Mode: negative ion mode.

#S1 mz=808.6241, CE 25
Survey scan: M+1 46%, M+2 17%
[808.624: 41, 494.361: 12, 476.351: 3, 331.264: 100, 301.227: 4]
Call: Assigned ions: 494.361 C25H53NO6P-, 331.264 C22H35O2-. A weak lead: PE O-42:4, C47H88NO7P, [M-H]-. Retention 12.7 min.

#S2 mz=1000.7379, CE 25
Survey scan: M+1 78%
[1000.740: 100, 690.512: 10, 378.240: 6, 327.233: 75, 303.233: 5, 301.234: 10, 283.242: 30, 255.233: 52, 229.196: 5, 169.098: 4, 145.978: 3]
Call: Peaks explained: 327.233 C22H31O2-, 255.233 C16H31O2-. Tentatively CCC=CCC=CCC=CCC=CCC=CCC=CCCC(=O)OC(COC(=O)CCCCCCCCCCCCCCC)COP(=O)(O)OCCNC(=O)CCCCCCCCCCCCCCC or a related isomer (C59H104NO9P, [M-H]-). Likely class: Glycerophospholipids. Retention 12.8 min.
Structure candidates for C59H104NO9P [M-H]-, most likely first: CCC=CCC=CCC=CCC=CCC=CCC=CCCC(=O)OC(COC(=O)CCCCCCCCCCCCCCC)COP(=O)(O)OCCNC(=O)CCCCCCCCCCCCCCC 0.55 | CCC=CCC=CCC=CCC=CCC=CCC=CCCC(=O)OCC(COP(=O)(O)OCCNC(=O)CCCCCCCCCCCCCCC)OC(=O)CCCCCCCCCCCCCCC 0.17 | not listed 0.28

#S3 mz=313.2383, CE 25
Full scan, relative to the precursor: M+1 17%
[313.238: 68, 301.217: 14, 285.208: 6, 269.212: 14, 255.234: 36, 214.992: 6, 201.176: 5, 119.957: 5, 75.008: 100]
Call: Likely formula C18H34O4 ([M-H]-, ion C18H33O4-). Retention 12.8 min.

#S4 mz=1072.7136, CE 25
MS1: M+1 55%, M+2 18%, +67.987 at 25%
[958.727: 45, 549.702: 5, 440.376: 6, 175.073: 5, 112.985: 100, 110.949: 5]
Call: Best ion formula, uncertain: C55H103NNaO17-. This ion alone may not settle the call. Retention 12.5 min.

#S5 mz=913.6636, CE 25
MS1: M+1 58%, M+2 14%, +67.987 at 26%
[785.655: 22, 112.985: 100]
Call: Best ion formula, uncertain: C48H95N2NaO10P-. This ion alone may not settle the call. Retention 12.6 min.

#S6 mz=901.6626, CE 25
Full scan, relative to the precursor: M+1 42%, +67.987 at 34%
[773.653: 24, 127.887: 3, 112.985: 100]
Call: Best ion formula, uncertain: C47H95N2NaO10P-. This ion alone may not settle the call. Retention 12.4 min.

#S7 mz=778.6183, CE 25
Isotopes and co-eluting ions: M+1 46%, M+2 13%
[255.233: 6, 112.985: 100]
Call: Probably Cer 42:1;O3, C42H83NO4, as [M+CF3COO]-. This ion alone may not settle the call. Retention 12.7 min.

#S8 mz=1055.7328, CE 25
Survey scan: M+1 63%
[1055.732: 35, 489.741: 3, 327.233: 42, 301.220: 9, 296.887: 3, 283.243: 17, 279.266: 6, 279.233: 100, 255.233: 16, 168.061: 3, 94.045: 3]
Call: Likely formula C62H105O11P ([M-H]-, ion C62H104O11P-). Likely class: Glycerophospholipids. Retention 12.5 min.
Structure candidates for C62H105O11P [M-H]-, most likely first: CCC=CCC=CCC=CCC=CCC=CCC=CCCC(=O)OC(COC(=O)CCCCCCCC=CCC=CCCCCC)COP(=O)(O)OCC(CO)OC(=O)CCCCCCCCCCCCCCC 0.23 | CCC=CCC=CCC=CCC=CCC=CCC=CCCC(=O)OC(COC(=O)CCCCCCCCCCCCCCC)COP(=O)(O)OCC(CO)OC(=O)CCCCCCCC=CCC=CCCCCC 0.19 | CCC=CCC=CCC=CCC=CCC=CCC=CCCC(=O)OCC(COP(=O)(O)OCC(CO)OC(=O)CCCCCCCCCCCCCCC)OC(=O)CCCCCCCC=CCC=CCCCCC 0.10 | not listed 0.48

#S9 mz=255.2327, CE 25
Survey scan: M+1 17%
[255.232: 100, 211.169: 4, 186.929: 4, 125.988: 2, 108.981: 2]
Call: Best ion formula, uncertain: C16H31O2-. May be an in-source fragment. Retention 12.7 min.

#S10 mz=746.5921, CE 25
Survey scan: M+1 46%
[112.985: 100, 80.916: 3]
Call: Best ion formula, uncertain: C43H81NNaO7-. This ion alone may not settle the call. Retention 12.7 min.

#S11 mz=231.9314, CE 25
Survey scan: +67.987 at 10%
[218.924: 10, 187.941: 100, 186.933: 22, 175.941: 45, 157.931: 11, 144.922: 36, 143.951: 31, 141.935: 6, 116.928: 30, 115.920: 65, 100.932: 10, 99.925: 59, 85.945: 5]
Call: Likely inorganic or metal-containing ion. Retention 12.7 min.

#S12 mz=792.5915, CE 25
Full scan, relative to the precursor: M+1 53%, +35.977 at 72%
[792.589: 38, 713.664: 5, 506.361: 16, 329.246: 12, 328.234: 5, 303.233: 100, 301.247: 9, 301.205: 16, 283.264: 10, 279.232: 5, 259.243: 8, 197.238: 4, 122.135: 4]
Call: Fragment formulas: 506.361 C26H53NO6P-, 303.233 C20H31O2-, 283.264 C18H35O2-. Probably PC O-38:5, C46H84NO7P, as [M-H]-. Retention 12.4 min.

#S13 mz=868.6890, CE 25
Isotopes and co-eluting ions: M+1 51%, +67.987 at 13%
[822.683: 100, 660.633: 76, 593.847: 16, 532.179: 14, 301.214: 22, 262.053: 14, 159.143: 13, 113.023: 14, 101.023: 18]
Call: Neutral losses: CH2O2 to 822.683. The ion is C50H94NO10-. Retention 12.8 min.

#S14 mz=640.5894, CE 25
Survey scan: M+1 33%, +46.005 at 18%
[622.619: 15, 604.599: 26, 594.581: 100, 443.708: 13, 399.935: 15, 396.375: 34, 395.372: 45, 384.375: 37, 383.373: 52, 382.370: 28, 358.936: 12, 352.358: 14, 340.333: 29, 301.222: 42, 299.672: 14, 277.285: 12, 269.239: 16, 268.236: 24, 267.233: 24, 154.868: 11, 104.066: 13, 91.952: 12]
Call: The ion is C39H78NO5-. Retention 12.8 min.

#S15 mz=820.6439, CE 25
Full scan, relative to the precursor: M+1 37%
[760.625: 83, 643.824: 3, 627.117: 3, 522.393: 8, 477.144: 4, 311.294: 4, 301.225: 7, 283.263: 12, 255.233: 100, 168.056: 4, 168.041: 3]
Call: Assigned ions: 522.393 C27H57NO6P-, 255.233 C16H31O2-. A weak lead: PC O-36:0, C44H90NO7P, [M+HCOO]-. Retention 12.6 min.

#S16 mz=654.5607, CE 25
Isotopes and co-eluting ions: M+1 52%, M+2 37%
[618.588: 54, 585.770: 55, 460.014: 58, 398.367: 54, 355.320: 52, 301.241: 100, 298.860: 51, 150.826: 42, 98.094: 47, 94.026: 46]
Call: Best ion formula, uncertain: C40H77ClNO3-. This ion alone may not settle the call. Retention 12.4 min.

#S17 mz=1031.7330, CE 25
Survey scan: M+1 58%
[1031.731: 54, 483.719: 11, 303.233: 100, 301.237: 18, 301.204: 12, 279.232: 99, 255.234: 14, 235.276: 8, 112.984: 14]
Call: Main product ions: 303.233 C20H31O2-, 279.232 C18H31O2-. Likely formula C60H105O11P ([M-H]-, ion C60H104O11P-). Retention 12.8 min.
Structure candidates for C60H105O11P [M-H]-, most likely first: CCC=CCC=CCC=CCC=CCCCCCCC(=O)OC(COC(=O)CCCCCCCCCCCCCCC)COP(=O)(O)OCC(CO)OC(=O)CCCCCCCC=CCC=CCCCCC 0.20 | CCC=CCC=CCC=CCC=CCCCCCCC(=O)OC(COC(=O)CCCCCCCC=CCC=CCCCCC)COP(=O)(O)OCC(CO)OC(=O)CCCCCCCCCCCCCCC 0.13 | CCC=CCC=CCC=CCC=CCCCCCCC(=O)OCC(COP(=O)(O)OCC(CO)OC(=O)CCCCCCCCCCCCCCC)OC(=O)CCCCCCCC=CCC=CCCCCC 0.11 | not listed 0.56

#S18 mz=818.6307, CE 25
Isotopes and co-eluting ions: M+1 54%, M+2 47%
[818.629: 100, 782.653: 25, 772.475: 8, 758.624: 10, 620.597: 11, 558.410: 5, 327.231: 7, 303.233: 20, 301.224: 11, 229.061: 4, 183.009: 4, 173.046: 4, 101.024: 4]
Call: Best ion formula, uncertain: C45H89NO9P-. A better scan would help confirm this. Retention 12.3 min.

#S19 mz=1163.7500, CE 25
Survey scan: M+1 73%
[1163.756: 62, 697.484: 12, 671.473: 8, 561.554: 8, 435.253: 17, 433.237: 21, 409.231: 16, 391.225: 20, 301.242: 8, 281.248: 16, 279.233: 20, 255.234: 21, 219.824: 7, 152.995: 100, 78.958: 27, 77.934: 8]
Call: Best ion formula, uncertain: C61H113O16P2-. Retention 12.4 min.

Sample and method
Species: Mus musculus
Mass spectrometer: Thermo Q Exactive Plus Orbitrap
Method: negative mode, reversed phase C18
Treatment: 24 h fasting, no NAC
Material: liver
Genotype: wild type
Dataset: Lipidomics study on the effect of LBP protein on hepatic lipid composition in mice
